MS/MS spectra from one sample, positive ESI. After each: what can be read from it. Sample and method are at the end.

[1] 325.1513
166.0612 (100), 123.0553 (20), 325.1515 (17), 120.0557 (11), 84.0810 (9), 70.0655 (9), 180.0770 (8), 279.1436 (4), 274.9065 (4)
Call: By mass alone: 123.0553 C6H7N2O+, 120.0557 C6H6N3+, 84.0810 C5H10N+, 70.0655 C4H8N+. Candidate ion formulas, none certain: C14H21N4O5+ 0.22. Retention 45 s.

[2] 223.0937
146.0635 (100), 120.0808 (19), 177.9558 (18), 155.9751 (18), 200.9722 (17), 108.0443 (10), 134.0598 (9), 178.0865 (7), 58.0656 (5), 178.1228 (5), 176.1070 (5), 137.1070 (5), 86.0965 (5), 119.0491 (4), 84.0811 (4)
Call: By mass alone: 120.0808 C8H10N+. Retention 43 s.

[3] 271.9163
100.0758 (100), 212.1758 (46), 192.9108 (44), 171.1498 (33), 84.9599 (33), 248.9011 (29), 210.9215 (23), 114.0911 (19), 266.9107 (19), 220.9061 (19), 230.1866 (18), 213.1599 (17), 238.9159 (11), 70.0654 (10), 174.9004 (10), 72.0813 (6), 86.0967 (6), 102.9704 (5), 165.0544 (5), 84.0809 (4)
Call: Reads as inorganic or metal-containing ion. This scan alone may not settle the call. Retention 52 s.

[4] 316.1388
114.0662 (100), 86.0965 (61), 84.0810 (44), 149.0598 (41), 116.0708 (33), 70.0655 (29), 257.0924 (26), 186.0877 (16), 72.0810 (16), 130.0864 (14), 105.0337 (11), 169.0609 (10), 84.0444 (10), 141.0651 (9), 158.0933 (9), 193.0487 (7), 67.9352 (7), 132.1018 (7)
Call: Tentative composition C14H22NO7+. Another ion of the same compound would help confirm this. Retention 43 s.
Assigned peaks: 149.0598 C9H9O2+ loss of C5H13NO5; 132.1018 C6H14NO2+ loss of C8H8O5; 130.0864 C6H12NO2+ loss of C8H10O5; 116.0708 C5H10NO2+; 105.0337 C7H5O+; 86.0965 C5H12N+; 84.0810 C5H10N+; 84.0444 C4H6NO+; 72.0810 C4H10N+; 70.0655 C4H8N+

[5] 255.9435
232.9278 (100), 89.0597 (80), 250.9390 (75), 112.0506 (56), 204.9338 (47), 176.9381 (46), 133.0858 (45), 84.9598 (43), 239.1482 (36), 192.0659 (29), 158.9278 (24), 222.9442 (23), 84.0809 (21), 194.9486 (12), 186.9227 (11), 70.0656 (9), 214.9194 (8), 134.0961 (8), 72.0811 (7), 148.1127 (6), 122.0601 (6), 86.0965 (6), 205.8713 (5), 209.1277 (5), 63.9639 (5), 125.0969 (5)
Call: Reads as inorganic or metal-containing ion. Retention 50 s.

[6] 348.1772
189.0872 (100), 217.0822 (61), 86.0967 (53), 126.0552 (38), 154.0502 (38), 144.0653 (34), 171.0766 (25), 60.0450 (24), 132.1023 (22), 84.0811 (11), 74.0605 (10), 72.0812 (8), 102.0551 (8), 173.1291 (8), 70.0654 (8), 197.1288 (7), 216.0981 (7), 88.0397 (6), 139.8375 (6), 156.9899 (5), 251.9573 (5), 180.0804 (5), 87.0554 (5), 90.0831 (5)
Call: [M+H]+ of C14H25N3O7; a weak lead is Ser-Glu-Ile, CCC(C)C(NC(=O)C(CCC(=O)O)NC(=O)C(N)CO)C(=O)O or something close to it. Retention 46 s.
Assigned peaks: 217.0822 C8H13N2O5+ loss of C6H13NO2; 216.0981 C8H14N3O4+ loss of C6H12O3; 197.1288 C10H17N2O2+ loss of C4H9NO5; 189.0872 C7H13N2O4+ loss of C7H13NO3; 180.0804 C13H10N+ loss of CH16N2O7; 173.1291 C8H17N2O2+ loss of C6H9NO5; 171.0766 C7H11N2O3+ loss of C7H15NO4; 154.0502 C7H8NO3+ loss of C7H18N2O4; 144.0653 C6H10NO3+; 132.1023 C6H14NO2+; 126.0552 C6H8NO2+; 102.0551 C4H8NO2+; 88.0397 C3H6NO2+; 87.0554 C3H7N2O+; 86.0967 C5H12N+; 84.0811 C5H10N+; 74.0605 C3H8NO+; 72.0812 C4H10N+; 70.0654 C4H8N+; 60.0450 C2H6NO+
Structure candidates for C14H25N3O7 [M+H]+, most likely first: Ser-Glu-Leu, CC(C)CC(NC(=O)C(CCC(=O)O)NC(=O)C(N)CO)C(=O)O, p=0.24; Ser-Glu-Ile, CCC(C)C(NC(=O)C(CCC(=O)O)NC(=O)C(N)CO)C(=O)O, p=0.07; other, p=0.69

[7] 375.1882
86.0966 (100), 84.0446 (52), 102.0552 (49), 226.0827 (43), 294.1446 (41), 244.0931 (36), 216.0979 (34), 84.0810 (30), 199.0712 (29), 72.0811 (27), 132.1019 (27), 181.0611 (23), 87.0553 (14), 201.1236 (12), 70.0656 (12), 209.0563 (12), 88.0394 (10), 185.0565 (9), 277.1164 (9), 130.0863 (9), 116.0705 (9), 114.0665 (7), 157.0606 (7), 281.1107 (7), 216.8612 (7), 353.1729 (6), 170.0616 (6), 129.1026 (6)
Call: [M+H]+ of C15H26N4O7; a weak lead is Asn-Glu-Ile, CCC(C)C(NC(=O)C(CCC(=O)O)NC(=O)C(N)CC(N)=O)C(=O)O or something close to it. Retention 43 s.
Assigned peaks: 294.1446 C14H20N3O4+ loss of CH7NO3; 244.0931 C9H14N3O5+ loss of C6H13NO2; 226.0827 C9H12N3O4+ loss of C6H15NO3; 216.0979 C8H14N3O4+ loss of C7H13NO3; 201.1236 C9H17N2O3+ loss of C6H10N2O4; 199.0712 C8H11N2O4+ loss of C7H16N2O3; 185.0565 C7H9N2O4+ loss of C8H18N2O3; 181.0611 C8H9N2O3+ loss of C7H18N2O4; 157.0606 C6H9N2O3+; 132.1019 C6H14NO2+; 130.0863 C6H12NO2+; 129.1026 C6H13N2O+; 116.0705 C5H10NO2+; 114.0665 C4H8N3O+; 102.0552 C4H8NO2+; 88.0394 C3H6NO2+; 87.0553 C3H7N2O+; 86.0966 C5H12N+; 84.0810 C5H10N+; 84.0446 C4H6NO+; 72.0811 C4H10N+; 70.0656 C4H8N+
Structure candidates for C15H26N4O7 [M+H]+, most likely first: Asn-Glu-Ile, CCC(C)C(NC(=O)C(CCC(=O)O)NC(=O)C(N)CC(N)=O)C(=O)O, p=0.34; Asn-Glu-Leu, CC(C)CC(NC(=O)C(CCC(=O)O)NC(=O)C(N)CC(N)=O)C(=O)O, p=0.03; other, p=0.63

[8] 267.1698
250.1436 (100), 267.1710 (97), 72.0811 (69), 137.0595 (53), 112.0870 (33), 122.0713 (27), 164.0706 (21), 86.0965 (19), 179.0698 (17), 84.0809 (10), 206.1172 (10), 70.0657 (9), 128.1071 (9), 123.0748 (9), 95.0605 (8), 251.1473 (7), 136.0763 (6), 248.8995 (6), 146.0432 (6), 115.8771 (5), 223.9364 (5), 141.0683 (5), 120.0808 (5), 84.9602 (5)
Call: [M+H]+ of C14H22N2O3; best candidate, uncertain: COc1cc(CCC(=O)NCCCCN)ccc1O. Retention 46 s.
Assigned peaks: 267.1710 C14H23N2O3+ precursor; 250.1436 C14H20NO3+ loss of NH3; 206.1172 C12H16NO2+ loss of C2H7NO; 179.0698 C10H11O3+ loss of C4H12N2; 164.0706 C9H10NO2+ loss of C5H13NO; 137.0595 C8H9O2+ loss of C6H14N2O; 136.0763 C8H10NO+ loss of C6H13NO2; 128.1071 C7H14NO+ loss of C7H9NO2; 120.0808 C8H10N+ loss of C6H13NO3; 95.0605 C5H7N2+ loss of C9H16O3; 86.0965 C5H12N+ loss of C9H11NO3; 84.0809 C5H10N+ loss of C9H13NO3; 72.0811 C4H10N+ loss of C10H13NO3; 70.0657 C4H8N+ loss of C10H15NO3
Structure candidates for C14H22N2O3 [M+H]+, most likely first: COc1cc(CCC(=O)NCCCCN)ccc1O, p=0.58; COc1ccc(CCC(=O)NCCCCN)cc1O (in silico), p=0.04; other, p=0.38

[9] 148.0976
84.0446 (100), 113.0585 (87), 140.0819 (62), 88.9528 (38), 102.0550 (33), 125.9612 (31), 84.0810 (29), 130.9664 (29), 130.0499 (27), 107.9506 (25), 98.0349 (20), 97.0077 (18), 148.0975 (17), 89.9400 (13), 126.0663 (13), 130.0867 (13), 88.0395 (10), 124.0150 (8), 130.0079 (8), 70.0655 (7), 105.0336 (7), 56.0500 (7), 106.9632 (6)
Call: Neutral losses: H2O to 130.0867, C2H6O to 102.0550, CH2O2 + H2O to 84.0810. By mass alone: 130.0867 C6H12NO2+, 102.0550 C4H8NO2+, 88.0395 C3H6NO2+, 84.0810 C5H10N+, 70.0655 C4H8N+, 56.0500 C3H6N+. Retention 53 s.

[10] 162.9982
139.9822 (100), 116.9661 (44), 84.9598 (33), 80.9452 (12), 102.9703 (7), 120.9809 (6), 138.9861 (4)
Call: Reads as inorganic or metal-containing ion. This scan alone may not settle the call. Retention 43 s.

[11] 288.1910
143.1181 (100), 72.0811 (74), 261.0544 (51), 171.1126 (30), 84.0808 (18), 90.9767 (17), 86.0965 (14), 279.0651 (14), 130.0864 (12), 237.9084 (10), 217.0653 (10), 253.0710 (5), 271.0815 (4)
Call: [M+H]+ of C13H25N3O4; a weak lead is Ala-Val-Val, CC(N)C(=O)NC(C(=O)NC(C(=O)O)C(C)C)C(C)C or something close to it. Retention 49 s.
Assigned peaks: 171.1126 C8H15N2O2+ loss of C5H11NO2; 143.1181 C7H15N2O+ loss of C6H11NO3; 130.0864 C6H12NO2+ loss of C7H14N2O2; 86.0965 C5H12N+; 84.0808 C5H10N+; 72.0811 C4H10N+
Structure candidates for C13H25N3O4 [M+H]+, most likely first: Ala-Val-Val, CC(N)C(=O)NC(C(=O)NC(C(=O)O)C(C)C)C(C)C, p=0.53; other, p=0.47

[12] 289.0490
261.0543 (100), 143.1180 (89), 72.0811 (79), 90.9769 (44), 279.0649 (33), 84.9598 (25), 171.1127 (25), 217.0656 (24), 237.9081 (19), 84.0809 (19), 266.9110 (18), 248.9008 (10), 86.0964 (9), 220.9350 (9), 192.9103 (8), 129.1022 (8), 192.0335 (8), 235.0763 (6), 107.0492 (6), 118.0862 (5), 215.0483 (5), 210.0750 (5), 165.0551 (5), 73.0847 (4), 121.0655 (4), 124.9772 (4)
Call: Neutral losses: CO to 261.0543. By mass alone: 107.0492 C7H7O+, 86.0964 C5H12N+, 84.0809 C5H10N+, 72.0811 C4H10N+. Retention 51 s.

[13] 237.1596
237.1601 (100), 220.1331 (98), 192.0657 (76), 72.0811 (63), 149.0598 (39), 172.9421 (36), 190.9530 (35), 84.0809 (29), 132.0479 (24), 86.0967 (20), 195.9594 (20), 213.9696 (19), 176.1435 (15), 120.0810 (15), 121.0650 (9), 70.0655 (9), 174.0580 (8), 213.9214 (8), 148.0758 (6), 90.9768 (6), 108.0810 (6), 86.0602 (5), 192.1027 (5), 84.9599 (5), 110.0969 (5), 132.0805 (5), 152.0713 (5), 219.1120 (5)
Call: Ion C13H21N2O2+, likely [M+H]+ of C13H20N2O2; structure open. Retention 43 s.
Assigned peaks: 237.1601 C13H21N2O2+ precursor; 220.1331 C13H18NO2+ loss of NH3; 192.1027 C11H14NO2+ loss of C2H7N; 176.1435 C12H18N+ loss of CH3NO2; 152.0713 C8H10NO2+ loss of C5H11N; 149.0598 C9H9O2+ loss of C4H12N2; 148.0758 C9H10NO+ loss of C4H11NO; 132.0805 C9H10N+ loss of C4H11NO2; 121.0650 C8H9O+ loss of C5H12N2O; 120.0810 C8H10N+ loss of C5H11NO2; 110.0969 C7H12N+ loss of C6H9NO2; 108.0810 C7H10N+ loss of C6H11NO2; 86.0967 C5H12N+ loss of C8H9NO2; 86.0602 C4H8NO+ loss of C9H13NO; 84.0809 C5H10N+ loss of C8H11NO2; 72.0811 C4H10N+ loss of C9H11NO2; 70.0655 C4H8N+ loss of C9H13NO2
Structure candidates for C13H20N2O2 [M+H]+, most likely first: N-(4-aminobutyl)-3-(4-hydroxyphenyl)propanimidic acid, NCCCCNC(=O)CCc1ccc(O)cc1, p=0.18; N-(4-aminobutyl)-3-(2-hydroxyphenyl)propanamide, NCCCCNC(=O)CCc1ccccc1O, p=0.07; other, p=0.75

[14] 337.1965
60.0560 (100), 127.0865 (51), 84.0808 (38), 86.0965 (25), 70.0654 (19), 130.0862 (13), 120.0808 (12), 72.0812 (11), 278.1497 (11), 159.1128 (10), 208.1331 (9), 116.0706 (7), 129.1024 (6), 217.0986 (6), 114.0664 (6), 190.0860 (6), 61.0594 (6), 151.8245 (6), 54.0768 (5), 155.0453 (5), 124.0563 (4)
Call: By mass alone: 159.1128 C7H15N2O2+, 130.0862 C6H12NO2+, 129.1024 C6H13N2O+, 127.0865 C6H11N2O+, 120.0808 C8H10N+, 116.0706 C5H10NO2+, 114.0664 C4H8N3O+, 86.0965 C5H12N+, 84.0808 C5H10N+, 72.0812 C4H10N+, 70.0654 C4H8N+. Retention 44 s.

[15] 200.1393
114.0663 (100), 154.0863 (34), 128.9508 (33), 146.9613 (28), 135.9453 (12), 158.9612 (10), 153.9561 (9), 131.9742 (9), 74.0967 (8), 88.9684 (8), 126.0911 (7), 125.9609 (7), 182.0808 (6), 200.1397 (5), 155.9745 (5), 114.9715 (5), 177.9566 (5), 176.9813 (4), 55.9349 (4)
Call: Tentative composition C9H18N3O2+. Possibly formed in the source. Retention 50 s.
Assigned peaks: 200.1397 C9H18N3O2+ precursor; 154.0863 C8H12NO2+ loss of CH6N2; 126.0911 C7H12NO+ loss of C2H6N2O; 114.0663 C4H8N3O+ loss of C5H10O; 74.0967 C4H12N+ loss of C5H6N2O2

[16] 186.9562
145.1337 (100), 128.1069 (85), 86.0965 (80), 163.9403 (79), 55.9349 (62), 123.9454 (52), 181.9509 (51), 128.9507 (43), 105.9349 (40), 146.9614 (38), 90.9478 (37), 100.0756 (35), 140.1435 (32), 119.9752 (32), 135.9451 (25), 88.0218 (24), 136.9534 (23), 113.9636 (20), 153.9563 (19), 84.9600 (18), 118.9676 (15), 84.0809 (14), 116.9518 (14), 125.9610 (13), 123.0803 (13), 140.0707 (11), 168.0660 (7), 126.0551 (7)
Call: Reads as inorganic or metal-containing ion. Retention 45 s.

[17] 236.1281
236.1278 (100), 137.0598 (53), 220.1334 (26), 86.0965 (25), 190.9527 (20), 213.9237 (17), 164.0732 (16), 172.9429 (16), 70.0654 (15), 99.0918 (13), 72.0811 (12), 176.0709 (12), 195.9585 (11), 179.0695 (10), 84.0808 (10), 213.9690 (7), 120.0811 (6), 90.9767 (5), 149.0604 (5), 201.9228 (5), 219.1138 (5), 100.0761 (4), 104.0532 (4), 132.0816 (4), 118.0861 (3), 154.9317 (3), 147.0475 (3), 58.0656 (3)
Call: Tentative composition C13H18NO3+. Retention 47 s.
Assigned peaks: 236.1278 C13H18NO3+ precursor; 179.0695 C10H11O3+ loss of C3H7N; 176.0709 C10H10NO2+ loss of C3H8O; 149.0604 C9H9O2+ loss of C4H9NO; 137.0598 C8H9O2+ loss of C5H9NO; 132.0816 C9H10N+ loss of C4H8O3; 120.0811 C8H10N+ loss of C5H8O3; 118.0861 C5H12NO2+ loss of C8H6O; 100.0761 C5H10NO+ loss of C8H8O2; 86.0965 C5H12N+ loss of C8H6O3; 84.0808 C5H10N+ loss of C8H8O3; 72.0811 C4H10N+ loss of C9H8O3; 70.0654 C4H8N+ loss of C9H10O3; 58.0656 C3H8N+ loss of C10H10O3

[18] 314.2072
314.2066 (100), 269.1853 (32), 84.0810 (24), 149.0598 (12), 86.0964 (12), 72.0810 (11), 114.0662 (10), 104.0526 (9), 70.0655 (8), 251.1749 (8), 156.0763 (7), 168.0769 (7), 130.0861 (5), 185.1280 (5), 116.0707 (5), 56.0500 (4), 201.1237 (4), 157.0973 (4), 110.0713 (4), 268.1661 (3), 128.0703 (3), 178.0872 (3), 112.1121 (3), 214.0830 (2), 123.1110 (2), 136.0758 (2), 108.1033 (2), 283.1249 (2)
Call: Ion C15H28N3O4+, likely [M+H]+ of C15H27N3O4; structure open. This scan alone may not settle the call. Retention 49 s.
Assigned peaks: 314.2066 C15H28N3O4+ precursor; 269.1853 C14H25N2O3+ loss of CH3NO; 268.1661 C13H22N3O3+ loss of C2H6O; 251.1749 C14H23N2O2+ loss of CH5NO2; 214.0830 C8H12N3O4+ loss of C7H16; 201.1237 C9H17N2O3+ loss of C6H11NO; 185.1280 C9H17N2O2+ loss of C6H11NO2; 168.0769 C7H10N3O2+ loss of C8H18O2; 157.0973 C7H13N2O2+ loss of C8H15NO2; 156.0763 C6H10N3O2+ loss of C9H18O2; 149.0598 C9H9O2+ loss of C6H19N3O2; 136.0758 C8H10NO+ loss of C7H18N2O3; 130.0861 C6H12NO2+ loss of C9H16N2O2; 128.0703 C6H10NO2+ loss of C9H18N2O2; 116.0707 C5H10NO2+ loss of C10H18N2O2; 114.0662 C4H8N3O+; 112.1121 C7H14N+; 110.0713 C5H8N3+; 86.0964 C5H12N+; 84.0810 C5H10N+; 72.0810 C4H10N+; 70.0655 C4H8N+; 56.0500 C3H6N+

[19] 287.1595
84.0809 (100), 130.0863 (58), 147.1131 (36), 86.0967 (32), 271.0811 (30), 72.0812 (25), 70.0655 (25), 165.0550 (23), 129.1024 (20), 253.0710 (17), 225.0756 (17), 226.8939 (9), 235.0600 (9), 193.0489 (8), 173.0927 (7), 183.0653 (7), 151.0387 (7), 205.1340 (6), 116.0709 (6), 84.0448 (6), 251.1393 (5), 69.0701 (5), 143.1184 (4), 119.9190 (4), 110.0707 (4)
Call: Ion C13H23N2O5+, likely [M+H]+ of C13H22N2O5; structure open. Retention 44 s.
Assigned peaks: 251.1393 C13H19N2O3+ loss of 2 H2O; 205.1340 C12H17N2O+ loss of CH6O4; 183.0653 C9H11O4+ loss of C4H12N2O; 173.0927 C7H13N2O3+ loss of C6H10O2; 151.0387 C8H7O3+ loss of C5H16N2O2; 147.1131 C6H15N2O2+ loss of C7H8O3; 143.1184 C7H15N2O+ loss of C6H8O4; 130.0863 C6H12NO2+ loss of C7H11NO3; 129.1024 C6H13N2O+ loss of C7H10O4; 116.0709 C5H10NO2+ loss of C8H13NO3; 86.0967 C5H12N+; 84.0809 C5H10N+; 84.0448 C4H6NO+; 72.0812 C4H10N+; 70.0655 C4H8N+; 69.0701 C5H9+
